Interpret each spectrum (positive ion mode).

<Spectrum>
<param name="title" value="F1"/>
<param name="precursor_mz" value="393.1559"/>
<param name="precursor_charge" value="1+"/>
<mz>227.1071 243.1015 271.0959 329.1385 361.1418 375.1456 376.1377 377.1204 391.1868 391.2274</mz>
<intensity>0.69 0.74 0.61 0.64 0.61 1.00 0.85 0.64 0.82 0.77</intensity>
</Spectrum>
Best ion formula, uncertain: C20H25O8+. Elutes at 276 s.
Fragment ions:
  227.1071 C15H15O2+
  243.1015 C15H15O3+
  271.0959 C16H15O4+
  329.1385 C19H21O5+
  375.1456 C20H23O7+

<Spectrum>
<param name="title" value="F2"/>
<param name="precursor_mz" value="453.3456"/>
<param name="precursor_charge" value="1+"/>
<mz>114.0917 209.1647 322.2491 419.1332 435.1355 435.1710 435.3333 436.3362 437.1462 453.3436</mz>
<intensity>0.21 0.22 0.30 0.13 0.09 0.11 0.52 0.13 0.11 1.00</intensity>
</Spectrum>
Ion formula C24H45N4O4+; adduct and structure open. This scan alone may not settle the call. Elutes at 269 s.

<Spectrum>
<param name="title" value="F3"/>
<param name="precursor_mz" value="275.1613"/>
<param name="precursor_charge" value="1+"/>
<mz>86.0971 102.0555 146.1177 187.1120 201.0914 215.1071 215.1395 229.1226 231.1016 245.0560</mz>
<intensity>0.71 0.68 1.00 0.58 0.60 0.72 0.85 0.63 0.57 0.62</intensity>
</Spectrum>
Best ion formula, uncertain: C12H23N2O5+. Elutes at 263 s.

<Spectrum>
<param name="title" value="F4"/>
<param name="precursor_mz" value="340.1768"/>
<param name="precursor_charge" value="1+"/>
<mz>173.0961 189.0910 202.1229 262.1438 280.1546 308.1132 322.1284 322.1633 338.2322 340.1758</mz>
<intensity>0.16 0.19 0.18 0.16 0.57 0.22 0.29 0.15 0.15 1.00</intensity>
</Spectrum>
Best ion formula, uncertain: C17H26NO6+. Elutes at 273 s.
Fragment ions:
  173.0961 C12H13O+
  189.0910 C12H13O2+
  202.1229 C13H16NO+
  262.1438 C15H20NO3+
  280.1546 C15H22NO4+
  340.1758 C17H26NO6+ (precursor)

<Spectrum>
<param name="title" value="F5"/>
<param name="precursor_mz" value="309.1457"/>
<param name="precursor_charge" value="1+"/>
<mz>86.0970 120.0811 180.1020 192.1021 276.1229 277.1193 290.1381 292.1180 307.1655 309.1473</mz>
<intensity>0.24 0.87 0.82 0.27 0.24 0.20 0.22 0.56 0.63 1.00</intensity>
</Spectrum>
Ion C15H21N2O5+, likely [M+H]+ of C15H20N2O5; structure open. Elutes at 262 s.
Fragment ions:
  86.0970 C5H12N+
  120.0811 C8H10N+
  180.1020 C10H14NO2+
  192.1021 C11H14NO2+
  277.1193 C14H17N2O4+
  292.1180 C15H18NO5+
  309.1473 C15H21N2O5+ (precursor)

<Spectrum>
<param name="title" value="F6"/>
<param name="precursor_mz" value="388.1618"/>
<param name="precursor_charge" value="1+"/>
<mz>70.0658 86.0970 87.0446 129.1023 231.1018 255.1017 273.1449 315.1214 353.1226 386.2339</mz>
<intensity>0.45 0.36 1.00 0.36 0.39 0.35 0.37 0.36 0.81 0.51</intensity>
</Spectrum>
Best ion formula, uncertain: C17H26NO9+. This scan alone may not settle the call. Elutes at 268 s.
Fragment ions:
  87.0446 C4H7O2+
  231.1018 C14H15O3+
  255.1017 C16H15O3+
  353.1226 C17H21O8+

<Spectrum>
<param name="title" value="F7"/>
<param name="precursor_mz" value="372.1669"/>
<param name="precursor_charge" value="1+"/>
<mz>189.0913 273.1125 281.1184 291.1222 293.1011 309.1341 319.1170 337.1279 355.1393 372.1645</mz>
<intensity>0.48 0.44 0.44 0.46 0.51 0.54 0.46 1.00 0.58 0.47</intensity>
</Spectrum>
Best ion formula, uncertain: C17H26NO8+. Elutes at 266 s.
Fragment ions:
  189.0913 C12H13O2+
  273.1125 C16H17O4+
  291.1222 C16H19O5+
  309.1341 C16H21O6+
  319.1170 C17H19O6+
  337.1279 C17H21O7+
  355.1393 C17H23O8+
  372.1645 C17H26NO8+ (precursor)

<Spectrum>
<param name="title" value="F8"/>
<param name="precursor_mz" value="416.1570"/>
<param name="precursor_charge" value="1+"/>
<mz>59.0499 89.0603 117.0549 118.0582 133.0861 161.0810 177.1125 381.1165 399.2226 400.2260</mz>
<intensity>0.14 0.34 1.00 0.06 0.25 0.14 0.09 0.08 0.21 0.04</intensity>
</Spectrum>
Ion C18H26NO10+, likely [M+NH4]+ of C18H22O10; structure open. Elutes at 270 s.
Fragment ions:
  59.0499 C3H7O+
  89.0603 C4H9O2+
  117.0549 C5H9O3+
  133.0861 C6H13O3+
  161.0810 C7H13O4+
  177.1125 C8H17O4+

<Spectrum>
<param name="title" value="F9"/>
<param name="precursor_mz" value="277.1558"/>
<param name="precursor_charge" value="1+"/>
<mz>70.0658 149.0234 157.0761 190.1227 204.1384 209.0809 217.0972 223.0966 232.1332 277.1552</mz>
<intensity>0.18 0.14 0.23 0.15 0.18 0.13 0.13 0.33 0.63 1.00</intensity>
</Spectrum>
Best ion formula, uncertain: C15H21N2O3+. Elutes at 271 s.
Fragment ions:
  70.0658 C4H8N+
  149.0234 C8H5O3+
  157.0761 C10H9N2+
  190.1227 C12H16NO+
  204.1384 C13H18NO+
  217.0972 C12H13N2O2+
  232.1332 C14H18NO2+
  277.1552 C15H21N2O3+ (precursor)

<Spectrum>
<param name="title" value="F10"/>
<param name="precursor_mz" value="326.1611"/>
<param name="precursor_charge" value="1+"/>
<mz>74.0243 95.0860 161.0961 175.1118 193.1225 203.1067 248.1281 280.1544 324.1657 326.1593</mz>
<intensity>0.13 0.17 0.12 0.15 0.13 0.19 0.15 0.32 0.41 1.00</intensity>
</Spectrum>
Ion C16H24NO6+, likely [M+H]+ of C16H23NO6; structure open. Elutes at 270 s.
Fragment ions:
  74.0243 C2H4NO2+
  95.0860 C7H11+
  161.0961 C11H13O+
  175.1118 C12H15O+
  193.1225 C12H17O2+
  203.1067 C13H15O2+
  248.1281 C14H18NO3+
  280.1544 C15H22NO4+
  326.1593 C16H24NO6+ (precursor)

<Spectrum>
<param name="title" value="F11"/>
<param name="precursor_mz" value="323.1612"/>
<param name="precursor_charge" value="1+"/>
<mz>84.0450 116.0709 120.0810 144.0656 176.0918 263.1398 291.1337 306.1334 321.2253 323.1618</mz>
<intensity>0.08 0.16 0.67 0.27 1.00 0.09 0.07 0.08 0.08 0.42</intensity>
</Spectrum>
[M+H]+ of C16H22N2O5; a weak lead is COC(=O)CCC(NC(=O)C(N)Cc1ccccc1)C(=O)OC or something close to it. Elutes at 267 s.
Chance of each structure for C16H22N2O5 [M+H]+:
  COC(=O)CCC(NC(=O)C(N)Cc1ccccc1)C(=O)OC 69%
  none of these 31%
Fragment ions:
  84.0450 C4H6NO+
  116.0709 C5H10NO2+
  120.0810 C8H10N+
  144.0656 C6H10NO3+
  176.0918 C7H14NO4+
  263.1398 C14H19N2O3+
  291.1337 C15H19N2O4+
  306.1334 C16H20NO5+
  323.1618 C16H23N2O5+ (precursor)

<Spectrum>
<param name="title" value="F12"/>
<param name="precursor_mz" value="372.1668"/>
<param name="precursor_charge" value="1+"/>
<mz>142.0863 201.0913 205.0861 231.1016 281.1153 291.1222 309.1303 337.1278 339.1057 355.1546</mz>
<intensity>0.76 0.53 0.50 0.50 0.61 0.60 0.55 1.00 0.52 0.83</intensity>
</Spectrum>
Best ion formula, uncertain: C17H26NO8+. Elutes at 273 s.
Fragment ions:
  201.0913 C13H13O2+
  205.0861 C12H13O3+
  231.1016 C14H15O3+
  291.1222 C16H19O5+
  337.1278 C17H21O7+

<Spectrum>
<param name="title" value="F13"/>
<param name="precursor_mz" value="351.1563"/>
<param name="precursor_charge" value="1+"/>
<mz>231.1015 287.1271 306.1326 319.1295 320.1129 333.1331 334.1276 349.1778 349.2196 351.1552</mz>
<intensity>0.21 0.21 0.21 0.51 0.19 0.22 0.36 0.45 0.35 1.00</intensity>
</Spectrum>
Best ion formula, uncertain: C17H23N2O6+. Elutes at 269 s.
Fragment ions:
  231.1015 C14H15O3+
  319.1295 C16H19N2O5+
  320.1129 C16H18NO6+
  351.1552 C17H23N2O6+ (precursor)

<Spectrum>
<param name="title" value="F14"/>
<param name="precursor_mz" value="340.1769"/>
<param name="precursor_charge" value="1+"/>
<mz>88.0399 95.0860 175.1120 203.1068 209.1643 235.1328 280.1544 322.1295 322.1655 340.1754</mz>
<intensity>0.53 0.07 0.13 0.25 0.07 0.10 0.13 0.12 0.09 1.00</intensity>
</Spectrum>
Ion C17H26NO6+, likely [M+H]+ of C17H25NO6; structure open. Elutes at 265 s.
Fragment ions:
  88.0399 C3H6NO2+
  95.0860 C7H11+
  175.1120 C12H15O+
  203.1068 C13H15O2+
  235.1328 C14H19O3+
  280.1544 C15H22NO4+
  322.1655 C17H24NO5+
  340.1754 C17H26NO6+ (precursor)

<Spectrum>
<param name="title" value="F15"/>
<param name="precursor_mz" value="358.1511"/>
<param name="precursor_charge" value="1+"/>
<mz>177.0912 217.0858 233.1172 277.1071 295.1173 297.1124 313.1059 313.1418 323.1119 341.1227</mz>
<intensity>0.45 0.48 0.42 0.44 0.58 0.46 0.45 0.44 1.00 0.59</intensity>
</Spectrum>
Best ion formula, uncertain: C16H24NO8+. Elutes at 266 s.
Fragment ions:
  177.0912 C11H13O2+
  217.0858 C13H13O3+
  233.1172 C14H17O3+
  277.1071 C15H17O5+
  295.1173 C15H19O6+
  323.1119 C16H19O7+
  341.1227 C16H21O8+

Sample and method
Listed for the study as a whole: Synechococcus, environmental samples
Acquired on: Q Exactive HF-X
Preparation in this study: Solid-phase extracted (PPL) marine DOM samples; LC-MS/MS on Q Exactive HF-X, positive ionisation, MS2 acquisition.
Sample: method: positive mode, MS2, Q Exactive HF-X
Study: DOM Interlab-LCMS 2021 - lab 18
Tags: DOM, Interlab LCMS
Accession: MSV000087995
